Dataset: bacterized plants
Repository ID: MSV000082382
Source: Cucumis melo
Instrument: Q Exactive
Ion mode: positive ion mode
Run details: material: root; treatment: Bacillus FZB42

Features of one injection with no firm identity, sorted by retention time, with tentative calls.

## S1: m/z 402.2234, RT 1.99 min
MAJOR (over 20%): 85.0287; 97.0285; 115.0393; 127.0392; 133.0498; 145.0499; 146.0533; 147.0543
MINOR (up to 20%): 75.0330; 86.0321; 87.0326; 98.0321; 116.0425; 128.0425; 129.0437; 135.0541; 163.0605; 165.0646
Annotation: By mass alone: 127.0392 C6H7O3+, 115.0393 C5H7O3+, 97.0285 C5H5O2+, 85.0287 C4H5O2+.

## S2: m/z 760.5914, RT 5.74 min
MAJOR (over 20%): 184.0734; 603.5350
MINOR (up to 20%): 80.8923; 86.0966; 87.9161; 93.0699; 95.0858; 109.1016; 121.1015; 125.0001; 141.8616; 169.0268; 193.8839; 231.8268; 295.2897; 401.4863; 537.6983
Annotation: [M+H]+ of C42H82NO8P; a weak lead is PE-NMe(20:1(11Z)/16:0), CCCCCCCCC=CCCCCCCCCCC(=O)OCC(COP(=O)(O)OCCNC)OC(=O)CCCCCCCCCCCCCCC or something close to it. Class: Glycerophospholipids. Confidence 0.51.
Annotated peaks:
m/z 86.0966 C5H12N+
m/z 95.0858 C7H11+
m/z 109.1016 C8H13+
m/z 125.0001 C2H6O4P+
m/z 184.0734 C5H15NO4P+
m/z 603.5350 C39H71O4+ (C3H12NO4P lost)

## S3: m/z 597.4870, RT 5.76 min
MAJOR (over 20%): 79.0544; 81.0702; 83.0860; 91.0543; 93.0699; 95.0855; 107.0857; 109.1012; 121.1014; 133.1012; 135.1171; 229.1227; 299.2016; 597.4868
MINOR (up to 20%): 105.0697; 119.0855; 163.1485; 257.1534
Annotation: Ion formula probably C39H65O4+.
Annotated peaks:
m/z 79.0544 C6H7+
m/z 81.0702 C6H9+
m/z 83.0860 C6H11+
m/z 91.0543 C7H7+
m/z 93.0699 C7H9+
m/z 95.0855 C7H11+
m/z 105.0697 C8H9+
m/z 107.0857 C8H11+
m/z 109.1012 C8H13+
m/z 119.0855 C9H11+
m/z 121.1014 C9H13+
m/z 133.1012 C10H13+
m/z 135.1171 C10H15+
m/z 163.1485 C12H19+
m/z 229.1227 C15H17O2+
m/z 257.1534 C17H21O2+
m/z 299.2016 C20H27O2+
m/z 597.4868 precursor

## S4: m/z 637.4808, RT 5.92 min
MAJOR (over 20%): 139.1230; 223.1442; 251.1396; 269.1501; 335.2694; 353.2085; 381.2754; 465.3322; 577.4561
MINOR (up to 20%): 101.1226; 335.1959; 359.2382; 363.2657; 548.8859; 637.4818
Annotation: By mass alone: 139.1230 C8H15N2+. Ranked ion formulas (unconfirmed): C36H65N2O7+ (90% of fragment height).

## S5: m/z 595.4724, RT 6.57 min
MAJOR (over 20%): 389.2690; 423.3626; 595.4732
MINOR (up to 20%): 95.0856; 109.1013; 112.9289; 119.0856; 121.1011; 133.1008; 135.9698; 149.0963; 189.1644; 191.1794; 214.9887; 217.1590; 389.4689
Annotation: Ion formula probably C39H63O4+. Class: Prenol lipids. Confidence 0.73.
Annotated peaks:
m/z 95.0856 C7H11+
m/z 109.1013 C8H13+
m/z 119.0856 C9H11+
m/z 133.1008 C10H13+
m/z 149.0963 C10H13O+
m/z 189.1644 C14H21+
m/z 191.1794 C14H23+
m/z 217.1590 C15H21O+
m/z 389.2690 C24H37O4+
m/z 423.3626 C30H47O+ (C9H16O3 lost)
m/z 595.4732 precursor

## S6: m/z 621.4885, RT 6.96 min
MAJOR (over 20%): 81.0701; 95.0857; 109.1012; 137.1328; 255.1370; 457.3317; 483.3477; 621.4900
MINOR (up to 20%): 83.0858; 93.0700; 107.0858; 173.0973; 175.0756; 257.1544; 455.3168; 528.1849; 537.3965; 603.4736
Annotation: Ranked ion formulas (unconfirmed): C41H65O4+ (88% of fragment height). Top candidate: [M+H]+ of C41H64O4. Under C41H65O4+: peaks explained: 537.3965 C35H53O4+, 483.3477 C31H47O4+, 457.3317 C29H45O4+, 455.3168 C29H43O4+, 257.1544 C17H21O2+, 255.1370 C17H19O2+, 175.0756 C11H11O2+, 173.0973 C12H13O+, 137.1328 C10H17+, 109.1012 C8H13+, 107.0858 C8H11+, 95.0857 C7H11+, 93.0700 C7H9+, 83.0858 C6H11+, 81.0701 C6H9+.

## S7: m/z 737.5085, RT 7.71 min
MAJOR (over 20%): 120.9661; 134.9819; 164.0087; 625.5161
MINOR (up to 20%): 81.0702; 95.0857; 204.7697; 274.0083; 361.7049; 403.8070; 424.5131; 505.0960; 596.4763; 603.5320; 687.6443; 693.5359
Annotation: Ion formula probably C40H75NaO8P+. Class: Glycerophospholipids. Confidence 0.79.
Structure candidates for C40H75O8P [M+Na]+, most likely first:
CCCCCCCCC=CCCCCCCCC(=O)OCC(COP(=O)(O)OC)OC(=O)CCCCCCCC=CCCCCCCCC 15%
CCCCCC=CCC=CCCCCCCCCCC(=O)OC(COC(=O)CCCCCCCCCCCCCCC)COP(=O)(O)OC 12%
CCCCCCCC=CCCCCCCCC(=O)OCC(COP(=O)(O)OC)OC(=O)CCCCCCCC=CCCCCCCCCC 8%
CCCCCC=CCC=CCCCCCCCCCCCC(=O)OC(COC(=O)CCCCCCCCCCCCC)COP(=O)(O)OC 5%
CCCC=CCC=CCCCCCCCC(=O)OC(COC(=O)CCCCCCCCCCCCCCCCCCC)COP(=O)(O)OC 3%
something else 57%
Annotated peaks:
m/z 81.0702 C6H9+
m/z 95.0857 C7H11+
m/z 134.9819 CH5NaO4P+
m/z 164.0087 C6H5NaO4+•
m/z 603.5320 C37H72NaO4+ (C3H3O4P lost)
